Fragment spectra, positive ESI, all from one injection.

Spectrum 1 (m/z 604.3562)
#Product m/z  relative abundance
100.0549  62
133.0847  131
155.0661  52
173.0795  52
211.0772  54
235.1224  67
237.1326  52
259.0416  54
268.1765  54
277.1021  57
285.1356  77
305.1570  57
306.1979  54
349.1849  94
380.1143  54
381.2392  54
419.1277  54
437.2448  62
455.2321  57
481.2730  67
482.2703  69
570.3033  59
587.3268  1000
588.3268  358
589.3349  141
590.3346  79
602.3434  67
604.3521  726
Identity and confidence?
Best ion formula, uncertain: C26H54NO14+. A better scan would help confirm this. RT = 169 s

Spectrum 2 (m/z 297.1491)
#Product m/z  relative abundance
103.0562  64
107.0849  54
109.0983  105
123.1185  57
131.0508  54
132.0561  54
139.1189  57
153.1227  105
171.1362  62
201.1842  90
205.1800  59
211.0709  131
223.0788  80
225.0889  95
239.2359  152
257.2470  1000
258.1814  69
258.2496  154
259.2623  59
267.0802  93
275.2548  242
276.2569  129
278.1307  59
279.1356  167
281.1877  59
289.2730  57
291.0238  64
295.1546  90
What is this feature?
Best ion formula, uncertain: C19H21O3+. A better scan would help confirm this. Some main peaks are unassigned, so the spectrum may be mixed. RT = 163 s

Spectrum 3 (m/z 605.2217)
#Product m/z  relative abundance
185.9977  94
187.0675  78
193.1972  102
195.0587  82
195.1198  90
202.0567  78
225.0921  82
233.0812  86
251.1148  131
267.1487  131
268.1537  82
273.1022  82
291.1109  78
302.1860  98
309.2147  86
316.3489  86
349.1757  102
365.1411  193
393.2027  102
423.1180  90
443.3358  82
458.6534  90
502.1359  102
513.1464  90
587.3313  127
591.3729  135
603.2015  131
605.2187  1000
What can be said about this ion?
Best ion formula, uncertain: C28H38NaO13+. A better scan would help confirm this. RT = 161 s

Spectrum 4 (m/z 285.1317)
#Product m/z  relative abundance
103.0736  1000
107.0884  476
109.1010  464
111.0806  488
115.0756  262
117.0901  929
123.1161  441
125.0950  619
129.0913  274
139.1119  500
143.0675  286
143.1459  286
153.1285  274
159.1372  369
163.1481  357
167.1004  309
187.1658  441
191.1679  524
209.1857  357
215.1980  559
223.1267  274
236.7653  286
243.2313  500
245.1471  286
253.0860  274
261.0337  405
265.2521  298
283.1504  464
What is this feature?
Composition C12H22NaO6+; not identified further. Another ion of the same compound would help confirm this. RT = 179 s

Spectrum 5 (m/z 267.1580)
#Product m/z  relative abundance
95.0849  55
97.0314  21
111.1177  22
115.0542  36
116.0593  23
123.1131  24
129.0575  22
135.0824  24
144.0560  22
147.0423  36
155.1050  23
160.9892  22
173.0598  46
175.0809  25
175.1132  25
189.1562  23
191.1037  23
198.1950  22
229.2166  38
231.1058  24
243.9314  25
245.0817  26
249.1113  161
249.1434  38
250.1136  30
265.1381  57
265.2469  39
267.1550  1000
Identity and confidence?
Best ion formula, uncertain: C15H23O4+. A better scan would help confirm this. RT = 171 s

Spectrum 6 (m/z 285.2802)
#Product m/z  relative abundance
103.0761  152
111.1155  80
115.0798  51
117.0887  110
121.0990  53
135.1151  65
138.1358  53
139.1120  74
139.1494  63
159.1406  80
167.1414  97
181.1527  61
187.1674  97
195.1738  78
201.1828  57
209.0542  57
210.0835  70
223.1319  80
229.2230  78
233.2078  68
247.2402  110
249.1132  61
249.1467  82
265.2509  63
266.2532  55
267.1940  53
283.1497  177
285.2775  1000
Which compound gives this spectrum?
Best ion formula, uncertain: C18H37O2+. A better scan would help confirm this. RT = 198 s

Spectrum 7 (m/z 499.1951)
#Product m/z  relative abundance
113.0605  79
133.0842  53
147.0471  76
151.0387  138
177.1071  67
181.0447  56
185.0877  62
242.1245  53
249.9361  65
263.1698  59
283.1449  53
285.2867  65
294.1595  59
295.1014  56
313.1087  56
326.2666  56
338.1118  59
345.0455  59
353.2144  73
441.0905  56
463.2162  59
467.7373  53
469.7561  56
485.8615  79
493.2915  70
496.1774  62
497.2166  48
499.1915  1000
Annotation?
Best ion formula, uncertain: C25H32NaO9+. Another ion of the same compound would help confirm this. RT = 191 s

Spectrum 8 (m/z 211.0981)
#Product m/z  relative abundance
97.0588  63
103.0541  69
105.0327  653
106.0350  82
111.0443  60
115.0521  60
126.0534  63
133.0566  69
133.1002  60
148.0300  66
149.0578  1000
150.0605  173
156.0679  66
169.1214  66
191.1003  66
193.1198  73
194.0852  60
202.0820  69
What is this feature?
Tentatively 2-(2-Hydroxyethoxy)ethyl benzoate, O=C(OCCOCCO)c1ccccc1 (C11H14O4, [M+H]+). A better scan would help confirm this. RT = 189 s.
Chance of each structure for C11H14O4 [M+H]+: 2-(2-Hydroxyethoxy)ethyl benzoate, O=C(OCCOCCO)c1ccccc1, p=0.64 | none of these, p=0.36

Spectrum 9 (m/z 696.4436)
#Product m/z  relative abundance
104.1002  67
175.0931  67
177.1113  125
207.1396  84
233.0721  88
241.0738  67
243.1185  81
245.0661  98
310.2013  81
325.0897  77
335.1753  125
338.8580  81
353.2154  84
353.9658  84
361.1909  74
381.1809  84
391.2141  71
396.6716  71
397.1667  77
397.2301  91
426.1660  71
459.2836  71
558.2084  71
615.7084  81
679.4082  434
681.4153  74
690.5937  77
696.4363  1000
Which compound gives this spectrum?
Best ion formula, uncertain: C30H66NO16+. A better scan would help confirm this. RT = 185 s

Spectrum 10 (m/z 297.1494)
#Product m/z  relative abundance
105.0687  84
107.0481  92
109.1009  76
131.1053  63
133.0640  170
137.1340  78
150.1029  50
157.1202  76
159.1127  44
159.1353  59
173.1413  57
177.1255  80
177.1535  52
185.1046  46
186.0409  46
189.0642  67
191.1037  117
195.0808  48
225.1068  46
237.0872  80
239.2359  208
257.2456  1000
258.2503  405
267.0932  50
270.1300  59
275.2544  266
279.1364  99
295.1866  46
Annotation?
Best ion formula, uncertain: C19H21O3+. A better scan would help confirm this. Some main peaks are unassigned, so the spectrum may be mixed. RT = 191 s

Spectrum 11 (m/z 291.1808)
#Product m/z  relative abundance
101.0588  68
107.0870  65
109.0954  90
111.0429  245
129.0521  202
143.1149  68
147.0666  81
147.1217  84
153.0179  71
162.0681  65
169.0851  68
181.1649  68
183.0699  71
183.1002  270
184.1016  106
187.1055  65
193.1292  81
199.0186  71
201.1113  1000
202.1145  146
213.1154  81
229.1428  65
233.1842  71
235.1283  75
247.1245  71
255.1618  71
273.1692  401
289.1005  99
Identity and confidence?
Best ion formula, uncertain: C14H27O6+. RT = 200 s

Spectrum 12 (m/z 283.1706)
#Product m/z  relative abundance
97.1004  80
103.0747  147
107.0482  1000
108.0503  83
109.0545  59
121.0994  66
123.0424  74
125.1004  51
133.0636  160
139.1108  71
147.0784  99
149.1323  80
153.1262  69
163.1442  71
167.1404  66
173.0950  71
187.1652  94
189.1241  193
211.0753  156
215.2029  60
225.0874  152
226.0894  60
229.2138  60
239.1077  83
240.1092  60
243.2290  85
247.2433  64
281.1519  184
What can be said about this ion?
Best ion formula, uncertain: C19H23O2+. A better scan would help confirm this. RT = 215 s

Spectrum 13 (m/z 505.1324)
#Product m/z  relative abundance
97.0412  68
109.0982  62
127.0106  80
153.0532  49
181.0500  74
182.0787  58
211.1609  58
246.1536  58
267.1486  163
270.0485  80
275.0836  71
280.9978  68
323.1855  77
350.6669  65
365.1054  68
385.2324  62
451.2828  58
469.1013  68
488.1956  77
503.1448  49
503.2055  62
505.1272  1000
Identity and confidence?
Best ion formula, uncertain: C22H26NaO12+. Another ion of the same compound would help confirm this. RT = 170 s

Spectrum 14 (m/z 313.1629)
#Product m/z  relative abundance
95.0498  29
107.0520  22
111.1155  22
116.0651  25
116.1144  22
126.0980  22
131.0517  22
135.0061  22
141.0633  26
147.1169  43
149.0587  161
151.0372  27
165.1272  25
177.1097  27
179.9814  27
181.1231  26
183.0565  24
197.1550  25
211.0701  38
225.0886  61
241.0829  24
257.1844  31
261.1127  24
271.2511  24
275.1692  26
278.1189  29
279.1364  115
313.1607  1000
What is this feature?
Best ion formula, uncertain: C14H26NaO6+. Another ion of the same compound would help confirm this. RT = 201 s

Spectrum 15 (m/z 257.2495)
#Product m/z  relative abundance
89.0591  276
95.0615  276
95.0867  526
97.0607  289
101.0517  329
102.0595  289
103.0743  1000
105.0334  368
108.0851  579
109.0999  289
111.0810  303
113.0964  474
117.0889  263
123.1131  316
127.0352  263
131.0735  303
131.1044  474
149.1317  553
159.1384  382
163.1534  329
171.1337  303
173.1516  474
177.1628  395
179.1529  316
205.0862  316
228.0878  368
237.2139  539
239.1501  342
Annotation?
Best ion formula, uncertain: C16H33O2+. RT = 190 s

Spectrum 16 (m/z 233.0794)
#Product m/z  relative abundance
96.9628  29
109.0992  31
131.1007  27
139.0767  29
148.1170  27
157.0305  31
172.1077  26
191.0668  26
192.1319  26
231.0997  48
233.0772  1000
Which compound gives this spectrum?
Best ion formula, uncertain: C13H13O4+. May be an in-source fragment. RT = 193 s

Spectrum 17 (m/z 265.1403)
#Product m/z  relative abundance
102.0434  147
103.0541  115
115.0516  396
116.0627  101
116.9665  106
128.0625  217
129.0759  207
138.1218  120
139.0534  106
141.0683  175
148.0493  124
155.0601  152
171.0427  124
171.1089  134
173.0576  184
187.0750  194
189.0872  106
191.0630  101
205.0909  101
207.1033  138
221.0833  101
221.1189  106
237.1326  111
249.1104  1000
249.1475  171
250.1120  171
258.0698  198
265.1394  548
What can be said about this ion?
Best ion formula, uncertain: C15H21O4+. A better scan would help confirm this. RT = 162 s

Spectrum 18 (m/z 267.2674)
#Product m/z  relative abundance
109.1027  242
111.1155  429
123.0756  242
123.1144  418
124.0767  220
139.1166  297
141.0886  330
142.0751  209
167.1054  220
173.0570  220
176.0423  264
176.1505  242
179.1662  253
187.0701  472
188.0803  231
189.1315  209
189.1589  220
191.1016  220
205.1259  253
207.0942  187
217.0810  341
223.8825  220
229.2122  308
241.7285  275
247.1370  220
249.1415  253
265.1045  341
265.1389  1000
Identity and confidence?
Best ion formula, uncertain: C18H35O+. A better scan would help confirm this. RT = 165 s

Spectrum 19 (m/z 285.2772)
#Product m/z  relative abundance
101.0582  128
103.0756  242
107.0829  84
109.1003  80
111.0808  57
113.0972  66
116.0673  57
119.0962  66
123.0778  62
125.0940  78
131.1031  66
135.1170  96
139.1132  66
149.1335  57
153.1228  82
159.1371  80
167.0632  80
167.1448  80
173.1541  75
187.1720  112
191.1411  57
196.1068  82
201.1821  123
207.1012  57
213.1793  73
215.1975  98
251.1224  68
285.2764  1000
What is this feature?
Best ion formula, uncertain: C18H37O2+. RT = 167 s

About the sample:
Source: Homo sapiens
Acquired on: maXis
Preparation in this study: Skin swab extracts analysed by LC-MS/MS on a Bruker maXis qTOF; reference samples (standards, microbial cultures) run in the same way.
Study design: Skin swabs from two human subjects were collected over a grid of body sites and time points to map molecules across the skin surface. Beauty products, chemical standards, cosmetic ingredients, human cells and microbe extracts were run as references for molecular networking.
Sample metadata: material: skin swab
Title: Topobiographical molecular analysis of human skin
